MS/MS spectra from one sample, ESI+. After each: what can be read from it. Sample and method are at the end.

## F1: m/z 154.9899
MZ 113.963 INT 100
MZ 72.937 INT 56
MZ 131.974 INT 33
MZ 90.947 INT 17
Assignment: Likely inorganic or metal-containing ion. It comes off at 355 s.

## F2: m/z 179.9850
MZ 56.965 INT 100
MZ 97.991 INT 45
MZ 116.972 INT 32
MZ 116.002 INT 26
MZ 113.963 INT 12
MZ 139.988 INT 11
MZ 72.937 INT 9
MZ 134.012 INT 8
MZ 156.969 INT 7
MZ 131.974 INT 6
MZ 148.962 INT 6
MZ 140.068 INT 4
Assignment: Likely inorganic or metal-containing ion. It comes off at 355 s.

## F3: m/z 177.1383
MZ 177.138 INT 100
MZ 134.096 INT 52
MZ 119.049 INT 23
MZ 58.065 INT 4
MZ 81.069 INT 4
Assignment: Likely formula C11H16N2 ([M+H]+, ion C11H17N2+). It comes off at 356 s.
Structure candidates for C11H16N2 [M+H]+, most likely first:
  1-(3-Methylphenyl)piperazine, Cc1cccc(N2CCNCC2)c1, p=20%
  1-(4-methylphenyl)piperazine, Cc1ccc(N2CCNCC2)cc1, p=5%
  Ortho-Methylphenylpiperazine, Cc1ccccc1N1CCNCC1, p=3%
  1-methyl-3-phenylpiperazine, CN1CCNC(c2ccccc2)C1, p=3%
  other, p=69%
Peak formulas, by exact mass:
  m/z 177.138 C11H17N2+ precursor
  m/z 134.096 C9H12N+ (loss of C2H5N)
  m/z 81.069 C6H9+ (loss of C5H8N2)
  m/z 58.065 C3H8N+

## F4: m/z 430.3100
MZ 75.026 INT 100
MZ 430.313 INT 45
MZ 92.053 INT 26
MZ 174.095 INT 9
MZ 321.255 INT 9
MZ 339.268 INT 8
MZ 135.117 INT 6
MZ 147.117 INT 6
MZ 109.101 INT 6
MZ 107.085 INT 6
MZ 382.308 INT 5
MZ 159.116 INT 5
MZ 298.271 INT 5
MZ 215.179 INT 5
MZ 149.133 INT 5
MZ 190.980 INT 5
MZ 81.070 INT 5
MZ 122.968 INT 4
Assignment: By mass alone: 159.116 C12H15+, 147.117 C11H15+, 135.117 C10H15+, 109.101 C8H13+, 107.085 C8H11+. No formula scored well. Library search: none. It comes off at 357 s.

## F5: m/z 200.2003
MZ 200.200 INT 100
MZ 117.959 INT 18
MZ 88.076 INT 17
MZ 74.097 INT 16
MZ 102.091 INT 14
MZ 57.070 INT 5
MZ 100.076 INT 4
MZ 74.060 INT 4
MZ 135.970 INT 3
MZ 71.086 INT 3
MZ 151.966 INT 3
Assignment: Likely formula C12H25NO ([M+H]+, ion C12H26NO+). Class: Fatty Acyls. It comes off at 358 s.
Structure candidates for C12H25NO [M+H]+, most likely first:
  N,N-diethyloctanamide, CCCCCCCC(=O)N(CC)CC, p=9%
  Dodecanamide, CCCCCCCCCCCC(N)=O, p=7%
  other, p=84%
Peak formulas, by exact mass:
  m/z 200.200 C12H26NO+ precursor
  m/z 102.091 C5H12NO+ (loss of C7H14)
  m/z 100.076 C5H10NO+
  m/z 88.076 C4H10NO+
  m/z 74.097 C4H12N+
  m/z 74.060 C3H8NO+
  m/z 71.086 C5H11+
  m/z 57.070 C4H9+

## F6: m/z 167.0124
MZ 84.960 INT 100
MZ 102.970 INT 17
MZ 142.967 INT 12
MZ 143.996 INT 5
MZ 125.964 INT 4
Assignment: Likely inorganic or metal-containing ion. It comes off at 361 s.

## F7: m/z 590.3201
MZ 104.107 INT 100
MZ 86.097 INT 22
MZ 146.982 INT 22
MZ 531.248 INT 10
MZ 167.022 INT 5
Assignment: A weak lead: LPC 22:6, C30H50NO7P, [M+Na]+. It comes off at 363 s.
Peak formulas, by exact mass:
  m/z 531.248 C27H41NaO7P+ (loss of C3H9N)
  m/z 146.982 C2H5NaO4P+
  m/z 104.107 C5H14NO+
  m/z 86.097 C5H12N+

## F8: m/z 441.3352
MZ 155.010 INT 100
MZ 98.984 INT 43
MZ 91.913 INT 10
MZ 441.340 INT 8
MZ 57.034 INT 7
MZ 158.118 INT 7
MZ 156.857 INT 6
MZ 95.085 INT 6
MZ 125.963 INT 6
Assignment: The ion is C29H45O3+. This scan alone may not settle the call. Much of the strong signal is not assigned to this ion. It comes off at 364 s.

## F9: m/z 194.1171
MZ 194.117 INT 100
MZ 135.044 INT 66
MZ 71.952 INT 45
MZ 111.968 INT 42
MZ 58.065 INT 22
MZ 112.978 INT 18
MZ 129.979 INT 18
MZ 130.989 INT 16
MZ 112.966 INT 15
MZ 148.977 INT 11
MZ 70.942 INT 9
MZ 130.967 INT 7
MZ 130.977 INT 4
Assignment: Likely formula C11H16NO2 ([M]+, ion C11H16NO2+). It comes off at 370 s.

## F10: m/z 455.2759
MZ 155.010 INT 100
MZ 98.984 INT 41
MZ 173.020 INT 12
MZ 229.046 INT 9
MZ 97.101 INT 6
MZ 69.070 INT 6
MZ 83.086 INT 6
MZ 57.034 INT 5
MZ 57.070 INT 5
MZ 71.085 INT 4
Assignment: A weak lead: LPG O-15:1, C21H43O8P, [M+H]+. It comes off at 371 s.
Peak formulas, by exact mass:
  m/z 229.046 C6H14O7P+
  m/z 173.020 C3H10O6P+
  m/z 155.010 C3H8O5P+
  m/z 98.984 H4O4P+
  m/z 97.101 C7H13+
  m/z 83.086 C6H11+
  m/z 71.085 C5H11+
  m/z 69.070 C5H9+
  m/z 57.070 C4H9+
  m/z 57.034 C3H5O+

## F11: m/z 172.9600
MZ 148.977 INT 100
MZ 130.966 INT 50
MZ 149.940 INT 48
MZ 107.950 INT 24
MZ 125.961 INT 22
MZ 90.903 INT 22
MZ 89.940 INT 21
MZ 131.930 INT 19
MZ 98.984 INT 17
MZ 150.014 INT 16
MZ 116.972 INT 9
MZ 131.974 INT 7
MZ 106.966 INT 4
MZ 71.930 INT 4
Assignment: Likely inorganic or metal-containing ion. It comes off at 371 s.

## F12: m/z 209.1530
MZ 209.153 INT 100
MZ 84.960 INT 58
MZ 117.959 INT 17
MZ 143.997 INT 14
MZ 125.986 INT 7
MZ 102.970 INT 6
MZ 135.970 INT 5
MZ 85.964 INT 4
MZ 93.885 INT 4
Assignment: Likely inorganic or metal-containing ion. This scan alone may not settle the call. It comes off at 374 s.

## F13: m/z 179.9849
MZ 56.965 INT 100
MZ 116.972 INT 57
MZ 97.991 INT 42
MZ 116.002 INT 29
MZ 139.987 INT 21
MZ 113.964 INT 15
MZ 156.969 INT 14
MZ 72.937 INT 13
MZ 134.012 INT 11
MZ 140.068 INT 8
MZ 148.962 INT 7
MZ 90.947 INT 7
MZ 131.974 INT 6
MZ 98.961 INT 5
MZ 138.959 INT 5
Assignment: Likely inorganic or metal-containing ion. It comes off at 375 s.

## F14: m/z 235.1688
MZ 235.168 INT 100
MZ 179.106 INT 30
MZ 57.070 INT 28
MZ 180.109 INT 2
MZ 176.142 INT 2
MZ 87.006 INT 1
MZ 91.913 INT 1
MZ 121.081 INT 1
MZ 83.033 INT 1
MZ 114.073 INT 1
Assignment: Tentatively 3,5-Ditert-butyl-4-hydroxybenzaldehyde, CC(C)(C)c1cc(C=O)cc(C(C)(C)C)c1O (C15H22O2, [M+H]+). It comes off at 378 s.
Structure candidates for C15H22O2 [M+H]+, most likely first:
  3,5-Ditert-butyl-4-hydroxybenzaldehyde, CC(C)(C)c1cc(C=O)cc(C(C)(C)C)c1O, p=69%
  3,5-Di-tert-butylsalicylaldehyde, CC(C)(C)c1cc(C=O)c(O)c(C(C)(C)C)c1, p=19%
  3,5-Di-tert-butylbenzoic acid, CC(C)(C)c1cc(C(=O)O)cc(C(C)(C)C)c1, p=3%
  other, p=9%
Peak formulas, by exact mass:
  m/z 235.168 C15H23O2+ precursor
  m/z 179.106 C11H15O2+ (loss of C4H8)
  m/z 57.070 C4H9+

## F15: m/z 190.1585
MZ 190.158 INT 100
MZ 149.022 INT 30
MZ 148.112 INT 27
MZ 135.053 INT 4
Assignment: The ion is C13H20N+. This scan alone may not settle the call. It comes off at 379 s.

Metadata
Organism: Rattus norvegicus
Instrument: Q Exactive
This injection: extract: 50% MeOH; method: C18 reverse phase, positive mode, Q Exactive; setting: site NY; material: cecum
Project: CMI - SEED - Cecum Metabolomics
Accession: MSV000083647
